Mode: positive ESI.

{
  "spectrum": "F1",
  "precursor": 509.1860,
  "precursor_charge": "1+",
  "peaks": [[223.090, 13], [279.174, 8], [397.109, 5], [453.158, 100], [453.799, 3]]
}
Ranked ion formulas (unconfirmed): C26H29N4O5S+ 0.10. Retention time: 12.1 min.

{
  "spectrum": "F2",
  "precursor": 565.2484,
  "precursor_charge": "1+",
  "peaks": [[104.107, 15], [159.081, 9, "C11H11O+"], [175.016, 2], [184.074, 2], [193.042, 5], [197.132, 2], [205.041, 3], [213.165, 7, "C16H21+"], [215.143, 24, "C15H19O+"], [223.052, 65, "C11H12O3P+"], [231.079, 3], [241.063, 9, "C11H14O4P+"], [243.175, 4, "C17H23O+"], [271.206, 32, "C19H27O+"], [279.115, 55, "C15H20O3P+"], [297.126, 7, "C15H22O4P+"], [335.178, 14, "C19H28O3P+"], [377.092, 8, "C15H23O7P2+"], [397.061, 12, "C17H19O7P2+"], [453.124, 60, "C21H27O7P2+"], [509.187, 100, "C25H35O7P2+"], [565.249, 24, "C29H43O7P2+ (precursor)"]]
}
Ion formula probably C29H43O7P2+. Retention time: 12.3 min.

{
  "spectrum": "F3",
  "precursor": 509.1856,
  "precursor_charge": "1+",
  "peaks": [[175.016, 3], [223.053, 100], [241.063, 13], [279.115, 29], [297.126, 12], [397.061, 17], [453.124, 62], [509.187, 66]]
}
Likely metal adduct ion. Retention time: 12.3 min.

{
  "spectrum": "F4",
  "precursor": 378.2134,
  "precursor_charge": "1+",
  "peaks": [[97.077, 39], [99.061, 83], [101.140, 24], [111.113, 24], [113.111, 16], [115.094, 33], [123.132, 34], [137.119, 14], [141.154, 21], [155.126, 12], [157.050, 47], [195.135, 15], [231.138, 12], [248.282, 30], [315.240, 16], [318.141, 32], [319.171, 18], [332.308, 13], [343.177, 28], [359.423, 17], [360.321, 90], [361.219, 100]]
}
Mass differences fit H2O + NH3 to 343.177. Small ions: 97.077 C5H9N2+. Retention time: 12.4 min.

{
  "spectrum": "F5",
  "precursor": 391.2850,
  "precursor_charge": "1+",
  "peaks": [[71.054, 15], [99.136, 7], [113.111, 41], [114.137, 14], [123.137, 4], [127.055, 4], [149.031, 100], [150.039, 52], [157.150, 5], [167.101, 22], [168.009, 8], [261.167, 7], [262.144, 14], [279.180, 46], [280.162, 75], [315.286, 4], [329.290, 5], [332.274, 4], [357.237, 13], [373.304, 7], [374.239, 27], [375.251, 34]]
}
Ion formula probably C24H39O4+. A better scan would help confirm this. Some main peaks are unassigned, so the spectrum may be mixed. Retention time: 12.4 min.

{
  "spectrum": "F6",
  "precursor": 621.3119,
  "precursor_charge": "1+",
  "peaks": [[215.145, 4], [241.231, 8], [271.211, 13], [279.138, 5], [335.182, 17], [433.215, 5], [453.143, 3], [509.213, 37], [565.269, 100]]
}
The ion is C33H51O7P2+. A better scan would help confirm this. Some main peaks are unassigned, so the spectrum may be mixed. Retention time: 12.4 min.

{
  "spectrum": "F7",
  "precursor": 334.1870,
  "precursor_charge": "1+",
  "peaks": [[97.065, 92, "C6H9O+"], [99.044, 44, "C5H7O2+"], [101.060, 45, "C5H9O2+"], [109.065, 23, "C7H9O+"], [113.060, 42, "C6H9O2+"], [115.076, 65, "C6H11O2+"], [121.100, 16], [123.081, 37, "C8H11O+"], [131.071, 42, "C6H11O3+"], [142.945, 18], [169.087, 44, "C9H13O3+"], [183.106, 14], [215.128, 100, "C11H19O4+"], [227.116, 15, "C11H17NO4+•"], [228.004, 16], [241.273, 25], [251.717, 15], [307.176, 17, "C14H27O7+"], [316.189, 25], [323.873, 17]]
}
Ion formula probably C15H28NO7+. This spectrum alone may not be enough to confirm it. Retention time: 12.4 min.

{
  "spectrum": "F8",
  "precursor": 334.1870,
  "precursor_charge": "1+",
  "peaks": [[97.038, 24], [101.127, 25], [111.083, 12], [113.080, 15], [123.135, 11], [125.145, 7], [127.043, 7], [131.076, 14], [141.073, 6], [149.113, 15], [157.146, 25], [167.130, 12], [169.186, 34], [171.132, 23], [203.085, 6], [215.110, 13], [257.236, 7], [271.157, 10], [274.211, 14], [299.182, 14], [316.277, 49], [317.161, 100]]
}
Mass differences fit NH3 to 317.161. Small ions: 167.130 C8H15N4+. Retention time: 12.4 min.

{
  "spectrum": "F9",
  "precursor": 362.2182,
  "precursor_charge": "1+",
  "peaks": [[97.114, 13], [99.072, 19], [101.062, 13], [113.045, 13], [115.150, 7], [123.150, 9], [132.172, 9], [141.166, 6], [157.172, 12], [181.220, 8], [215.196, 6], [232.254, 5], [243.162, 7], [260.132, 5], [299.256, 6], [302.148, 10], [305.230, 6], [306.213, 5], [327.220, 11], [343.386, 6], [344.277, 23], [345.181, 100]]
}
The ion is C17H32NO7+. A better scan would help confirm this. Retention time: 12.5 min.

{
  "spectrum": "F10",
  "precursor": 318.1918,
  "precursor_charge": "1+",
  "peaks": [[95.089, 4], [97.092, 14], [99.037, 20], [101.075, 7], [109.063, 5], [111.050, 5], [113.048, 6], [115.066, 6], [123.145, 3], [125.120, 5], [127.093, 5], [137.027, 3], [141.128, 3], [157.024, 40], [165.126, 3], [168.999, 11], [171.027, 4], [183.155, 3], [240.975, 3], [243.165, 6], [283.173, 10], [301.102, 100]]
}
The ion is C15H28NO6+. A better scan would help confirm this. Some main peaks are unassigned, so the spectrum may be mixed. Retention time: 12.5 min.

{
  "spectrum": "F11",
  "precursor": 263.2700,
  "peaks": [[104.992, 10], [132.139, 100, "C7H18NO+"], [146.154, 2], [203.107, 2], [217.123, 2], [217.159, 2], [245.118, 3], [245.154, 5], [245.227, 3]]
}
Ion formula probably C14H35N2O2+. Retention time: 12.5 min.

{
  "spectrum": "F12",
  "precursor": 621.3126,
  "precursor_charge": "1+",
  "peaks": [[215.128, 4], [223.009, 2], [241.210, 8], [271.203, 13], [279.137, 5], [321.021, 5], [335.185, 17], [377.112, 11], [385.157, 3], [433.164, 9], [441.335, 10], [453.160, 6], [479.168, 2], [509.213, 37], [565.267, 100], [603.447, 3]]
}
The ion is C33H51O7P2+. A better scan would help confirm this. Retention time: 12.6 min.

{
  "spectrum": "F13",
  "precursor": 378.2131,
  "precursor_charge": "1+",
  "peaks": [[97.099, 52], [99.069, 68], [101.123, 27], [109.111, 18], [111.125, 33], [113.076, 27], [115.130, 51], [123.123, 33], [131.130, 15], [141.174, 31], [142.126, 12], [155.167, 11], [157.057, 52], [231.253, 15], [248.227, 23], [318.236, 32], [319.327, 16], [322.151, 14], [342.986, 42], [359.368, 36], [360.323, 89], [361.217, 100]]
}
Ion formula probably C17H32NO8+. A better scan would help confirm this. Some main peaks are unassigned, so the spectrum may be mixed. Retention time: 12.6 min.

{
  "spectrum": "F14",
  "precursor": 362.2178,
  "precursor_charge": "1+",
  "peaks": [[91.054, 15, "C7H7+"], [95.086, 18, "C7H11+"], [97.065, 67, "C6H9O+"], [99.044, 97, "C5H7O2+"], [101.060, 50, "C5H9O2+"], [109.100, 15, "C8H13+"], [111.081, 22, "C7H11O+"], [113.060, 53, "C6H9O2+"], [115.076, 28, "C6H11O2+"], [123.081, 24, "C8H11O+"], [132.139, 46], [133.142, 14], [137.096, 12, "C9H13O+"], [141.092, 17, "C8H13O2+"], [157.086, 26, "C8H13O3+"], [169.087, 12], [185.079, 12], [249.069, 39], [269.301, 16], [281.692, 11], [305.131, 100], [306.134, 74]]
}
The ion is C17H32NO7+. A better scan would help confirm this. Retention time: 12.6 min.

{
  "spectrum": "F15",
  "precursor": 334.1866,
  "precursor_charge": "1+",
  "peaks": [[95.085, 18, "C7H11+"], [97.065, 94, "C6H9O+"], [99.044, 78, "C5H7O2+"], [101.060, 56, "C5H9O2+"], [109.065, 32, "C7H9O+"], [111.044, 18, "C6H7O2+"], [111.080, 38, "C7H11O+"], [113.060, 41, "C6H9O2+"], [115.076, 47, "C6H11O2+"], [123.080, 24, "C8H11O+"], [125.060, 18, "C7H9O2+"], [131.071, 45, "C6H11O3+"], [169.086, 42, "C9H13O3+"], [175.979, 19], [205.094, 16], [215.129, 100, "C11H19O4+"], [221.246, 15], [229.982, 14], [241.271, 25]]
}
Ion formula probably C15H28NO7+. This spectrum alone may not be enough to confirm it. Retention time: 12.7 min.

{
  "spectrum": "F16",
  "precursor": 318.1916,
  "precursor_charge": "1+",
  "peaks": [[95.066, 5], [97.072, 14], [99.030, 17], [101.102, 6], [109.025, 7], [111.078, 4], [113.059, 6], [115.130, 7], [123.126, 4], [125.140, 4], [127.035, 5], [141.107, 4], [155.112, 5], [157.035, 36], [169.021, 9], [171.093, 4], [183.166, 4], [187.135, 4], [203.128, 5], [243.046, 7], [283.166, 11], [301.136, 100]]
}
The ion is C15H28NO6+. A better scan would help confirm this. Some main peaks are unassigned, so the spectrum may be mixed. Retention time: 12.7 min.

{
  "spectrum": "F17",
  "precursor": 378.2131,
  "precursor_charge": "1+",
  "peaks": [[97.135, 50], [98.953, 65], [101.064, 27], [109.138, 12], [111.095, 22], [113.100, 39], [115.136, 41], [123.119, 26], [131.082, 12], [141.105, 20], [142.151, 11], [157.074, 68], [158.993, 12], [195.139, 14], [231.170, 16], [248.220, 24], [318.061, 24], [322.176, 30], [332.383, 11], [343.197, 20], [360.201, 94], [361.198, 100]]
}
Ion formula probably C17H32NO8+. A better scan would help confirm this. Some main peaks are unassigned, so the spectrum may be mixed. Retention time: 12.7 min.

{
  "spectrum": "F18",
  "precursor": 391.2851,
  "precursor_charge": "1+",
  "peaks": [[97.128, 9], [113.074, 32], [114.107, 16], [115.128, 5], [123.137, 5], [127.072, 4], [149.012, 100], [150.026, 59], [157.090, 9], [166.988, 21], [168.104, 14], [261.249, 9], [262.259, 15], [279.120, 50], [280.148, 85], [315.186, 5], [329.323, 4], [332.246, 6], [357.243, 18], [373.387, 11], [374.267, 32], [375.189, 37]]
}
Ion formula probably C24H39O4+. A better scan would help confirm this. Some main peaks are unassigned, so the spectrum may be mixed. Retention time: 12.7 min.

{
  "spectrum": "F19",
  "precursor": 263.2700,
  "peaks": [[104.992, 12], [123.081, 2], [132.139, 100, "C7H18NO+"], [146.155, 2], [217.123, 2], [245.118, 3], [245.154, 6], [245.191, 2], [245.227, 3]]
}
Ion formula probably C14H35N2O2+. Retention time: 12.7 min.

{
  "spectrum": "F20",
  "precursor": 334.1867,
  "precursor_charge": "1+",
  "peaks": [[97.065, 89, "C6H9O+"], [99.044, 52, "C5H7O2+"], [101.060, 58, "C5H9O2+"], [109.066, 33, "C7H9O+"], [111.081, 21, "C7H11O+"], [113.060, 58, "C6H9O2+"], [115.076, 51, "C6H11O2+"], [123.080, 23, "C8H11O+"], [127.077, 19], [131.071, 28, "C6H11O3+"], [137.097, 19, "C9H13O+"], [169.086, 45, "C9H13O3+"], [215.129, 100, "C11H19O4+"], [215.991, 15], [222.028, 18], [224.078, 16]]
}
Ion formula probably C15H28NO7+. This spectrum alone may not be enough to confirm it. Retention time: 12.8 min.

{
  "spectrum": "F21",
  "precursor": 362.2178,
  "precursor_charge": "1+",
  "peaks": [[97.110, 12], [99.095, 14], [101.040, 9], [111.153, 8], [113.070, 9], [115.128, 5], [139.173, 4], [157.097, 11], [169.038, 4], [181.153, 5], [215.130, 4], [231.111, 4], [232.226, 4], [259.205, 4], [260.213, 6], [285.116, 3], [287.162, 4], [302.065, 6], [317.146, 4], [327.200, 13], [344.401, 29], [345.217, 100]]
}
The ion is C17H32NO7+. A better scan would help confirm this. Retention time: 12.8 min.

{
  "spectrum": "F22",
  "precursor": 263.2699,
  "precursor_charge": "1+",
  "peaks": [[104.992, 10], [123.081, 2], [132.139, 100, "C7H18NO+"], [137.097, 2], [146.154, 2], [203.107, 3], [217.159, 2], [245.118, 3], [245.154, 5], [245.227, 2]]
}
Ion formula probably C14H35N2O2+. Retention time: 12.9 min.

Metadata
Mass spectrometer: LTQ Velos ETD
Study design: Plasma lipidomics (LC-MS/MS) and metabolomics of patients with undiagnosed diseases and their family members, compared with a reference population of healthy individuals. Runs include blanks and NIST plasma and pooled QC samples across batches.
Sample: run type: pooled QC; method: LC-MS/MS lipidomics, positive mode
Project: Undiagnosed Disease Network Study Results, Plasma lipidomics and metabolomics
